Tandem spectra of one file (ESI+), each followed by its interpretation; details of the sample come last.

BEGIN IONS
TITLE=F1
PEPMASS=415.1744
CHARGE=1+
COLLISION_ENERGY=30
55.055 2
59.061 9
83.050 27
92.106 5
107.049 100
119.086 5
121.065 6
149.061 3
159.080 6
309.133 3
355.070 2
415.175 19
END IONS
No confident match or formula. tR 2.1 min.

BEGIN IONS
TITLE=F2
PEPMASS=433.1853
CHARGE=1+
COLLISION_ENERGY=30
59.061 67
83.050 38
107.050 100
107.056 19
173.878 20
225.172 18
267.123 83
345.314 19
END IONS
Unknown. tR 2.1 min.

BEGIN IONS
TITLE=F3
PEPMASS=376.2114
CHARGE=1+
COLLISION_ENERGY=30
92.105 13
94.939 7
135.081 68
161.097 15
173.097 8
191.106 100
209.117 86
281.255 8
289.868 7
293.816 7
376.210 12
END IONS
Likely Bisphenol A (2,3-dihydroxypropyl) glycidyl ether, CC(C)(c1ccc(OCC(O)CO)cc1)c1ccc(OCC2CO2)cc1 (C21H26O5, [M+NH4]+). tR 2.1 min.
Structure candidates for C21H26O5 [M+NH4]+, most likely first: Bisphenol A (2,3-dihydroxypropyl) glycidyl ether, CC(C)(c1ccc(OCC(O)CO)cc1)c1ccc(OCC2CO2)cc1 (0.88); something else (0.12)

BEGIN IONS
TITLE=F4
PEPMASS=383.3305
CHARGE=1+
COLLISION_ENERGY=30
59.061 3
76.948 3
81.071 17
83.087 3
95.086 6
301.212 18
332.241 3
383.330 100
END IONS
Ion formula C27H43O+; adduct and structure open. A better scan would help confirm this. tR 2.1 min.

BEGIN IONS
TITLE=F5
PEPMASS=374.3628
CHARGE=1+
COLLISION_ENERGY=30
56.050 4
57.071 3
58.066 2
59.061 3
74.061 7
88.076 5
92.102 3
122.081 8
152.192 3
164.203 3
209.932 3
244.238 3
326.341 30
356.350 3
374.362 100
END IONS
Unknown. tR 2.1 min.

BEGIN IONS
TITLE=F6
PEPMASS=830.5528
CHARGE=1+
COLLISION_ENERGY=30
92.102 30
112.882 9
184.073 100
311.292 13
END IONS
Tentatively CCCCCCCCCCCCCCCC(=O)OC(COC(=O)CCCC=CCC1C(O)CC(=O)C1C=CC(O)CCCCC)COP(=O)([O-])OCC[N+](C)(C)C or a related isomer (C44H80NO11P, [M+H]+). tR 2.2 min.

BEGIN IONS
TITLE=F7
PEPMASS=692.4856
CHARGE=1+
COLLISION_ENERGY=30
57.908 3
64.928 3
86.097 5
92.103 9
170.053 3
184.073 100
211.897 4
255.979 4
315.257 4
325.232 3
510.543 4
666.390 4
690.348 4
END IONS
Ion formula C36H71NO9P+; adduct and structure open. Likely class: Glycerophospholipids. A better scan would help confirm this. tR 2.2 min.

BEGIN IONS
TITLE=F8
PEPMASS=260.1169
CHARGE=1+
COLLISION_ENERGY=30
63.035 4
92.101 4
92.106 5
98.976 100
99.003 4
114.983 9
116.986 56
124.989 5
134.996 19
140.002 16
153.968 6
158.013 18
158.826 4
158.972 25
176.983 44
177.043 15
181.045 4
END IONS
Reads as calcium adduct ion (CaC10H22NO4+). tR 2.2 min.

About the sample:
Organism or sample type: Homo sapiens
Mass spectrometer: Thermo Q Exactive Orbitrap
Sample: material: cultured CD34+-derived reticulocytes; method: lipidomics, positive mode; extract: MeOH:MeCN:H2O (5:3:2)
Dataset: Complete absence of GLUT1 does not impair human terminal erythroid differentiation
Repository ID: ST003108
